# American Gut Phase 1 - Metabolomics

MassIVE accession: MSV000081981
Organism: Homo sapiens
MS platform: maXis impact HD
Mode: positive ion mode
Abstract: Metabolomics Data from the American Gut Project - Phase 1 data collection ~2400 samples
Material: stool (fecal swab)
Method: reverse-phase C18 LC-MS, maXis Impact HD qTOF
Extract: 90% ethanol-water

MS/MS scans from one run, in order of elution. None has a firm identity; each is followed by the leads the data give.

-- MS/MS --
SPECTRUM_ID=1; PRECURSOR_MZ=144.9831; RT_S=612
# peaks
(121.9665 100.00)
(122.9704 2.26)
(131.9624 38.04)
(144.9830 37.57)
Ion formula probably C5H2N2NaS+. This scan alone may not settle the call. Some main peaks are unassigned, so the spectrum may be mixed.

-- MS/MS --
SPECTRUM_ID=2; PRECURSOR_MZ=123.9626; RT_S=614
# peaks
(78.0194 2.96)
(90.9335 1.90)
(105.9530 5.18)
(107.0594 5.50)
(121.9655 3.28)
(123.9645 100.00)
Likely inorganic or metal-containing ion. This scan alone may not settle the call.

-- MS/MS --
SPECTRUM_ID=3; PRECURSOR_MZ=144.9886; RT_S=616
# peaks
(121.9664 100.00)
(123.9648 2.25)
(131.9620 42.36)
Likely inorganic or metal-containing ion.

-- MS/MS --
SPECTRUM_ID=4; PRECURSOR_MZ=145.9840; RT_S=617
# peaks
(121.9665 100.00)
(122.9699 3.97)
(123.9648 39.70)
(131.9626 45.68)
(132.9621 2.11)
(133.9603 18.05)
Likely inorganic or metal-containing ion.

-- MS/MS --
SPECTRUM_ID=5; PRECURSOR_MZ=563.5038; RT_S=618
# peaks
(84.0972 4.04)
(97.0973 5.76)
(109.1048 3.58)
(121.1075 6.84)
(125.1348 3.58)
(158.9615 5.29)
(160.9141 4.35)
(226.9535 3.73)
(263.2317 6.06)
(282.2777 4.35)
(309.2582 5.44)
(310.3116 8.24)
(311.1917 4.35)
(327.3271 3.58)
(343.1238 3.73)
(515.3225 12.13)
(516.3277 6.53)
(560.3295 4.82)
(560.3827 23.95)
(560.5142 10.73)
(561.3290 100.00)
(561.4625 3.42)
Composition C36H67O4+; not identified further. This scan alone may not settle the call. Some main peaks are unassigned, so the spectrum may be mixed.

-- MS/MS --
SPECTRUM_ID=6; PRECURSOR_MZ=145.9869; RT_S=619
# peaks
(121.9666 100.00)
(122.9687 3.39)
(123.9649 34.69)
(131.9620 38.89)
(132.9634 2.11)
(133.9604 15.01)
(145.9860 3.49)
Likely inorganic or metal-containing ion.

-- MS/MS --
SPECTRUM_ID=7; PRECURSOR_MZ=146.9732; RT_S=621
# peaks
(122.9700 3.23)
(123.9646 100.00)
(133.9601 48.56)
Likely inorganic or metal-containing ion.

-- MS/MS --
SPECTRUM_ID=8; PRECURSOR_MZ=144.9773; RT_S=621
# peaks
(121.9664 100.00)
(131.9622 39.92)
Likely inorganic or metal-containing ion.

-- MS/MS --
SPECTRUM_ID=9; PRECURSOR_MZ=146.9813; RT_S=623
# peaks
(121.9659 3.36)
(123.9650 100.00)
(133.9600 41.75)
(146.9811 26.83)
Likely inorganic or metal-containing ion.

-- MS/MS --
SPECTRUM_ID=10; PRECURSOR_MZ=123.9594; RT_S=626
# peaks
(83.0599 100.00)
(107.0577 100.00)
Likely inorganic or metal-containing ion. This scan alone may not settle the call.

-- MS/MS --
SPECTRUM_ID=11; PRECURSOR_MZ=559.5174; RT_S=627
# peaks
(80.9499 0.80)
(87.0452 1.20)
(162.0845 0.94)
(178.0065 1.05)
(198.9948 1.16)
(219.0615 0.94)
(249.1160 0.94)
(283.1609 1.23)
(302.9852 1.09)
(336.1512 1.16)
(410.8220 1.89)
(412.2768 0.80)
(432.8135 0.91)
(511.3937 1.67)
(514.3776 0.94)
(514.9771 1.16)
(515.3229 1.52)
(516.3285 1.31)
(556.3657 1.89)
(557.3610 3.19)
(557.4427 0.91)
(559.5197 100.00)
Ion formula probably C34H68N2NaO2+. This ion alone may not settle the call.

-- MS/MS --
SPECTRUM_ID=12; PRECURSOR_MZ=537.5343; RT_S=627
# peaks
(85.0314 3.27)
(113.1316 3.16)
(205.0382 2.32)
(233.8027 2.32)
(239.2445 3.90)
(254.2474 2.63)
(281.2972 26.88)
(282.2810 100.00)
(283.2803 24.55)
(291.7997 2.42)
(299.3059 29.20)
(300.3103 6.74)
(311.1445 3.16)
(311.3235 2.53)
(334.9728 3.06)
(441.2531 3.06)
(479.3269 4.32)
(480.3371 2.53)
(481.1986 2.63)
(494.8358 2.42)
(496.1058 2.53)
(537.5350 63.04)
Composition C34H69N2O2+; not identified further. This scan alone may not settle the call.

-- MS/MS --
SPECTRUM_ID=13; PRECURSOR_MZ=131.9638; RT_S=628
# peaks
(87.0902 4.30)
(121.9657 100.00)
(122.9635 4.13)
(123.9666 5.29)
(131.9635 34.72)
Likely inorganic or metal-containing ion.

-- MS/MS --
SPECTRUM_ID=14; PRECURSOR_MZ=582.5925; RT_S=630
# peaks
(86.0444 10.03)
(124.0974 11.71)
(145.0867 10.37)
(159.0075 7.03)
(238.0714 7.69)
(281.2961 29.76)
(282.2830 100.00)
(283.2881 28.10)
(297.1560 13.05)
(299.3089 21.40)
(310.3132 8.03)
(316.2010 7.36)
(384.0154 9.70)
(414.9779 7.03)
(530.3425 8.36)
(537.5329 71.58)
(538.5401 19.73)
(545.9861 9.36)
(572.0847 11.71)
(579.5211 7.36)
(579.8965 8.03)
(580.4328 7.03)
Ion formula probably C36H76N3O2+. This scan alone may not settle the call.
